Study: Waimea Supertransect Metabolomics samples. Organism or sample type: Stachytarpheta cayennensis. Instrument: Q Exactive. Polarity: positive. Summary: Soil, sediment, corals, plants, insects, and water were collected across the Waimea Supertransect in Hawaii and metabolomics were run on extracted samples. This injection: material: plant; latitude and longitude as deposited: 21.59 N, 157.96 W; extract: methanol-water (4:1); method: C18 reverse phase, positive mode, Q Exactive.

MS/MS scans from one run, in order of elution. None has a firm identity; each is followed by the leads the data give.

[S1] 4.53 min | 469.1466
(469.1476, 39) (C23H26NaO9+ precursor), (451.1358, 33) (C23H24NaO8+), (437.1202, 62) (C22H22NaO8+), (423.1420, 18) (C22H24NaO7+), (419.1096, 25), (405.0934, 25), (373.0674, 23), (245.0782, 25) (C12H14NaO4+), (244.0701, 19) (C12H13NaO4+•), (231.0624, 49) (C11H12NaO4+), (229.0469, 100) (C11H10NaO4+), (199.0365, 27) (C10H8NaO3+), (198.0288, 17) (C10H7NaO3+•), (197.0207, 27) (C10H6NaO3+)
What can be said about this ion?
Ion formula probably C23H26NaO9+. Possibly formed in the source. Estimated probability 0.76.

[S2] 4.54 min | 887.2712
(455.1309, 66) (C22H24NaO9+), (437.1201, 75) (C22H22NaO8+), (437.0640, 6) (C24H14NaO7+), (423.1043, 7) (C21H20NaO8+), (405.0951, 20) (C21H18NaO7+), (377.0984, 9), (373.0690, 14) (C20H14NaO6+), (231.0630, 11) (C11H12NaO4+), (229.0469, 100) (C11H10NaO4+), (199.0363, 9) (C10H8NaO3+), (198.0289, 12) (C10H7NaO3+•), (197.0199, 19)
What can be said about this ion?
Ion formula probably C44H48NaO18+. Estimated probability 0.70.

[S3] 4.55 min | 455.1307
(455.1304, 11) (C22H24NaO9+ precursor), (437.1201, 31) (C22H22NaO8+), (423.1044, 14) (C21H20NaO8+), (405.0938, 26), (377.0991, 9) (C20H18NaO6+), (373.0677, 19), (231.0623, 18) (C11H12NaO4+), (229.0468, 100) (C11H10NaO4+), (199.0364, 12) (C10H8NaO3+), (198.0285, 16) (C10H7NaO3+•), (197.0207, 24) (C10H6NaO3+)
Which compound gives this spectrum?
Ion formula probably C22H24NaO9+. Estimated probability 0.66.

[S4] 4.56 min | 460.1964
(397.1286, 6) (C22H21O7+), (383.1119, 100) (C21H19O7+), (365.1016, 14) (C21H17O6+), (191.0701, 70) (C11H11O3+), (190.0624, 6), (175.0390, 10) (C10H7O3+), (159.0441, 18) (C10H7O2+), (131.0492, 6) (C9H7O+)
Which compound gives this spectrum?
Ion formula probably C24H30NO8+. This scan alone may not settle the call. Estimated probability 0.81.

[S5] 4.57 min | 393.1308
(393.1340, 29) (C21H22NaO6+ precursor), (365.1358, 7) (C20H22NaO5+), (361.1044, 100) (C20H18NaO5+), (348.1346, 6), (345.0761, 6), (333.1092, 95) (C19H18NaO4+), (333.0698, 9), (305.1141, 12), (302.0897, 8), (301.0833, 7) (C18H14NaO3+), (245.0789, 7) (C12H14NaO4+), (150.0269, 9), (149.0234, 7) (C8H5O3+), (89.0644, 5)
Which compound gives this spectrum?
Ion formula probably C21H22NaO6+. Estimated probability 0.67.

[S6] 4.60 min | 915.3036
(799.1381, 6), (469.1462, 13) (C23H26NaO9+), (455.1308, 57) (C22H24NaO9+), (451.1337, 9) (C32H19O3+), (437.1203, 83) (C22H22NaO8+), (423.1028, 10), (405.0944, 27) (C21H18NaO7+), (377.0989, 15) (C20H18NaO6+), (373.0680, 17) (C20H14NaO6+), (231.0636, 16) (C11H12NaO4+), (229.0467, 100) (C11H10NaO4+), (199.0364, 13) (C10H8NaO3+), (198.0285, 13) (C10H7NaO3+•), (197.0201, 26)
Which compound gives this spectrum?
Ion formula probably C46H52NaO18+. Estimated probability 0.80.

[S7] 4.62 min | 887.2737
(874.2809, 8), (871.9809, 7), (707.1367, 7), (678.3967, 6), (455.1308, 64) (C22H24NaO9+), (437.1208, 79) (C22H22NaO8+), (423.1049, 7) (C21H20NaO8+), (405.0938, 17) (C21H18NaO7+), (373.0670, 12), (231.0632, 19) (C11H12NaO4+), (229.0469, 100) (C11H10NaO4+), (199.0361, 12) (C10H8NaO3+), (198.0294, 9), (197.0207, 25) (C10H6NaO3+)
Which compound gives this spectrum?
Ion formula probably C44H48NaO18+. Estimated probability 0.70.

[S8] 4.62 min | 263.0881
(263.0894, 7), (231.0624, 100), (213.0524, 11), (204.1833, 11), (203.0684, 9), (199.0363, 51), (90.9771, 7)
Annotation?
Mass differences fit CH4O to 231.0624. Ranked ion formulas (unconfirmed): C10H19N2O2S2+ (score 0.18, explains 53%). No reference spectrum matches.

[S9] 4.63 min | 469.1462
(469.1463, 50) (C23H26NaO9+ precursor), (451.1356, 95) (C23H24NaO8+), (437.1199, 83) (C22H22NaO8+), (423.1406, 40) (C22H24NaO7+), (419.1094, 58), (395.1460, 28) (C21H24NaO6+), (391.1144, 64) (C21H20NaO6+), (245.0780, 100) (C12H14NaO4+), (244.0701, 27) (C12H13NaO4+•), (231.0624, 25) (C11H12NaO4+), (229.0469, 58) (C11H10NaO4+), (217.0832, 34) (C11H14NaO3+), (213.0518, 24) (C11H10NaO3+), (198.0285, 45) (C10H7NaO3+•)
What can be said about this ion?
Ion formula probably C23H26NaO9+. Possibly formed in the source. Estimated probability 0.79.

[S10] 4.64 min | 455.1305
(455.1304, 11) (C22H24NaO9+ precursor), (437.1201, 30) (C22H22NaO8+), (423.1044, 12) (C21H20NaO8+), (405.0939, 24), (377.0988, 10) (C20H18NaO6+), (373.0677, 18), (231.0625, 17) (C11H12NaO4+), (229.0469, 100) (C11H10NaO4+), (199.0364, 11) (C10H8NaO3+), (198.0286, 16) (C10H7NaO3+•), (197.0208, 24) (C10H6NaO3+)
Best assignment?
Ion formula probably C22H24NaO9+. Estimated probability 0.66.

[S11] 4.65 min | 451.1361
(451.1360, 53) (C23H24NaO8+ precursor), (419.1095, 100) (C22H20NaO7+), (395.1492, 5), (391.1146, 35) (C21H20NaO6+), (387.0833, 28), (359.0905, 6) (C20H16NaO5+), (267.1021, 7) (C17H15O3+), (245.0777, 13), (244.0709, 5), (229.0471, 24) (C11H10NaO4+), (213.0519, 4) (C11H10NaO3+), (198.0286, 12) (C10H7NaO3+•)
Annotation?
C23H24NaO8+; most likely C23H24O8 as [M+Na]+. No structure assigned. Estimated probability 0.88.

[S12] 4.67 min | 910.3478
(429.1538, 100) (C23H25O8+), (397.1276, 79) (C22H21O7+), (379.1191, 11) (C22H19O6+), (365.1018, 34) (C21H17O6+), (347.0929, 8) (C21H15O5+), (221.0803, 70) (C12H13O4+), (207.0649, 8) (C11H11O4+), (193.0860, 11) (C11H13O3+), (191.0697, 33) (C11H11O3+), (190.0622, 41) (C11H10O3+•), (189.0544, 22) (C11H9O3+), (175.0382, 6), (161.0591, 10) (C10H9O2+)
Best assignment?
Ion formula probably C46H56NO18+. Another ion of the same compound would help confirm this. Estimated probability 0.88.

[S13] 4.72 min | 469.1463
(469.1466, 18) (C23H26NaO9+ precursor), (451.1358, 30) (C23H24NaO8+), (437.1202, 17) (C22H22NaO8+), (423.1407, 10) (C22H24NaO7+), (419.1094, 8), (405.0933, 7), (391.1150, 8) (C21H20NaO6+), (245.0781, 100) (C12H14NaO4+), (231.0628, 7) (C11H12NaO4+), (229.0469, 33) (C11H10NaO4+), (217.0834, 34) (C11H14NaO3+), (213.0520, 19) (C11H10NaO3+), (198.0287, 9), (197.0208, 8) (C10H6NaO3+)
What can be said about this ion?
Ion formula probably C23H26NaO9+. Another ion of the same compound would help confirm this. Estimated probability 0.89.

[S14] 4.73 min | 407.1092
(407.1126, 22) (C21H20NaO7+ precursor), (389.1029, 6), (375.0835, 100) (C20H16NaO6+), (277.1047, 7), (245.0794, 6) (C12H14NaO4+), (227.2317, 4), (177.0544, 8) (C10H9O3+)
Identity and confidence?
Ion formula probably C21H20NaO7+. Estimated probability 0.76.

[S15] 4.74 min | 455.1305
(455.1301, 11) (C22H24NaO9+ precursor), (437.1201, 31) (C22H22NaO8+), (423.1040, 12), (405.0935, 24), (377.0988, 10) (C20H18NaO6+), (373.0676, 17), (345.0734, 4), (231.0625, 18) (C11H12NaO4+), (229.0468, 100) (C11H10NaO4+), (199.0364, 11) (C10H8NaO3+), (198.0285, 16) (C10H7NaO3+•), (197.0206, 24) (C10H6NaO3+)
Annotation?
Ion formula probably C22H24NaO9+. Estimated probability 0.66.

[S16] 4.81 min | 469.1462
(451.1360, 8) (C23H24NaO8+), (437.1200, 26) (C22H22NaO8+), (419.1094, 6), (405.0939, 19), (391.1142, 6), (377.0974, 5), (373.0677, 15), (231.0625, 16) (C11H12NaO4+), (229.0469, 100) (C11H10NaO4+), (199.0363, 11) (C10H8NaO3+), (198.0286, 13) (C10H7NaO3+•), (197.0208, 24) (C10H6NaO3+)
Best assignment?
Ion formula probably C23H26NaO9+. Possibly formed in the source. Estimated probability 0.76.

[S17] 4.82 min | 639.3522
(554.9470, 7), (501.3221, 47) (C30H45O6+), (483.3109, 100) (C30H43O5+), (465.2990, 30) (C30H41O4+), (437.3047, 9) (C29H41O3+), (147.1176, 6) (C11H15+), (145.1012, 7) (C11H13+), (131.0855, 8) (C10H11+), (121.1014, 8) (C9H13+), (121.0284, 30) (C7H5O2+), (119.0859, 9) (C9H11+), (105.0703, 7) (C8H9+), (95.0498, 9) (C6H7O+), (93.0704, 6) (C7H9+)
What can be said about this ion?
Ion formula probably C37H51O9+. Estimated probability 0.64.

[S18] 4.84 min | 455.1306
(455.1269, 17) (C22H24NaO9+ precursor), (437.1196, 35), (423.1057, 19) (C21H20NaO8+), (405.0937, 30), (377.0995, 9) (C20H18NaO6+), (373.0664, 19), (231.0619, 17), (229.0470, 100) (C11H10NaO4+), (199.0355, 16), (198.0285, 19) (C10H7NaO3+•), (197.0207, 22) (C10H6NaO3+)
Annotation?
Ion formula probably C22H24NaO9+. Estimated probability 0.66.

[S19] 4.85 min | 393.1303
(393.1310, 100) (C21H22NaO6+ precursor), (375.1189, 33), (365.1352, 20) (C20H22NaO5+), (361.1054, 12) (C20H18NaO5+), (361.0670, 5), (351.0850, 6) (C18H16NaO6+), (333.1096, 28) (C19H18NaO4+), (329.0434, 6), (305.0798, 4) (C17H14NaO4+), (301.0500, 4), (286.0805, 5), (191.0706, 7) (C11H11O3+), (149.0231, 7) (C8H5O3+), (101.0282, 4)
What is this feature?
Ion formula probably C21H22NaO6+. Estimated probability 0.55.

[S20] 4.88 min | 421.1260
(421.1245, 62) (C22H22NaO7+ precursor), (403.1152, 10) (C22H20NaO6+), (389.0990, 100) (C21H18NaO6+), (389.0493, 6), (361.1035, 16), (348.1585, 9), (345.1085, 18), (317.1143, 27) (C19H18NaO3+), (236.0230, 12), (231.0171, 6), (213.0069, 43), (211.0366, 7) (C11H8NaO3+), (194.9965, 19), (191.0701, 24) (C11H11O3+)
What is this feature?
C22H22NaO7+; most likely C22H22O7 as [M+Na]+. No structure assigned. Estimated probability 0.82.

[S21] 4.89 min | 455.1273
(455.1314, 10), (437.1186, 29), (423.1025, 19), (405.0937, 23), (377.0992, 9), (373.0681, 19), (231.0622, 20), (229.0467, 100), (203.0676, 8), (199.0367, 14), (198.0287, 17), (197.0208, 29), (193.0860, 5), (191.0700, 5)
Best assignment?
Mass differences fit H2O to 437.1186, CH4O to 423.1025. No formula scored well. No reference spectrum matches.

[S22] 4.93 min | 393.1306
(393.1292, 41) (C21H22NaO6+ precursor), (375.1197, 14) (C21H20NaO5+), (365.1347, 12), (361.1057, 17) (C20H18NaO5+), (333.1097, 64) (C19H18NaO4+), (189.0544, 100) (C11H9O3+), (155.0107, 6), (149.0231, 8) (C8H5O3+)
Which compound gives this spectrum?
Ion formula probably C21H22NaO6+. Estimated probability 0.68.

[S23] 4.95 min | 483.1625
(483.1646, 36) (C24H28NaO9+ precursor), (451.1375, 20) (C23H24NaO8+), (423.0734, 5), (414.6710, 4), (311.2574, 16), (275.0887, 100) (C13H16NaO5+), (245.0781, 10) (C12H14NaO4+), (243.0630, 8) (C12H12NaO4+), (231.0630, 39) (C11H12NaO4+), (229.0474, 6) (C11H10NaO4+), (213.0520, 6) (C11H10NaO3+), (199.0361, 23) (C10H8NaO3+), (170.0878, 5), (91.9524, 6)
What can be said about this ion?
Ion formula probably C24H28NaO9+. This scan alone may not settle the call. Estimated probability 0.73.

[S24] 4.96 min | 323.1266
(323.1256, 9) (C20H19O4+ precursor), (291.1011, 100) (C19H15O3+), (263.1064, 50) (C18H15O2+), (248.0826, 13) (C17H12O2+•), (235.1115, 30) (C17H15O+), (232.0885, 5), (220.0882, 10) (C16H12O+•), (207.1166, 6) (C16H15+), (192.0932, 5), (191.0706, 12) (C11H11O3+), (163.0749, 8) (C10H11O2+), (159.0439, 24) (C10H7O2+), (145.0647, 86) (C10H9O+), (131.0493, 6) (C9H7O+)
What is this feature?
Ion formula probably C20H19O4+. Estimated probability 0.70.

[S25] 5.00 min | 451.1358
(451.1378, 50) (C23H24NaO8+ precursor), (419.1090, 12), (407.1464, 10) (C22H24NaO6+), (393.1295, 7), (387.0854, 6), (379.1515, 30) (C21H24NaO5+), (375.1195, 28), (363.1200, 6) (C20H20NaO5+), (245.0782, 100) (C12H14NaO4+), (229.0470, 21) (C11H10NaO4+), (217.0837, 36) (C11H14NaO3+), (213.0520, 20) (C11H10NaO3+), (189.0548, 6) (C11H9O3+), (91.9528, 5)
What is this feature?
C23H24NaO8+; most likely C23H24O8 as [M+Na]+. No structure assigned. Estimated probability 0.83.

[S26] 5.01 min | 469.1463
(469.1465, 6) (C23H26NaO9+ precursor), (451.1358, 11) (C23H24NaO8+), (437.1202, 24) (C22H22NaO8+), (419.1097, 5), (405.0938, 19), (391.1145, 7) (C21H20NaO6+), (377.0988, 6) (C20H18NaO6+), (373.0678, 14), (245.0780, 12) (C12H14NaO4+), (231.0625, 16) (C11H12NaO4+), (229.0469, 100) (C11H10NaO4+), (199.0365, 11) (C10H8NaO3+), (198.0286, 14) (C10H7NaO3+•), (197.0208, 26) (C10H6NaO3+)
What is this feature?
Ion formula probably C23H26NaO9+. Possibly formed in the source. Estimated probability 0.71.

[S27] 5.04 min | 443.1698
(397.1280, 10) (C22H21O7+), (379.1178, 9) (C22H19O6+), (347.0906, 19), (319.0962, 17), (235.0958, 9), (221.0806, 100) (C12H13O4+), (207.0649, 14) (C11H11O4+), (193.0857, 19) (C11H13O3+), (191.0701, 55) (C11H11O3+), (190.0618, 15) (C11H10O3+•), (189.0545, 55) (C11H9O3+), (165.0908, 10) (C10H13O2+), (161.0595, 23) (C10H9O2+), (159.0439, 23) (C10H7O2+)
What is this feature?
Ion formula probably C24H27O8+. Estimated probability 0.66.

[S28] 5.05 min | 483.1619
(483.1624, 26) (C24H28NaO9+ precursor), (451.1357, 100) (C23H24NaO8+), (437.1174, 9), (423.1410, 9) (C22H24NaO7+), (419.1099, 12), (391.1148, 18) (C21H20NaO6+), (311.2574, 10), (275.0887, 26) (C13H16NaO5+), (243.0629, 8) (C12H12NaO4+), (231.0624, 34) (C11H12NaO4+), (229.0469, 52) (C11H10NaO4+), (199.0365, 21) (C10H8NaO3+), (198.0286, 17) (C10H7NaO3+•), (197.0208, 18) (C10H6NaO3+)
What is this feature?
C24H28NaO9+; most likely C24H28O9 as [M+Na]+. No structure assigned. Estimated probability 0.73.

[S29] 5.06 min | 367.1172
(367.1174, 34) (C21H19O6+ precursor), (339.1221, 11) (C20H19O5+), (335.0910, 100) (C20H15O5+), (307.0953, 16), (303.0629, 7), (291.1017, 7) (C19H15O3+), (279.1006, 8), (275.0693, 7), (247.0755, 6) (C17H11O2+), (219.0813, 4) (C16H11O+), (189.0544, 9) (C11H9O3+)
Which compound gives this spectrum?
Ion formula probably C21H19O6+. Estimated probability 0.69.
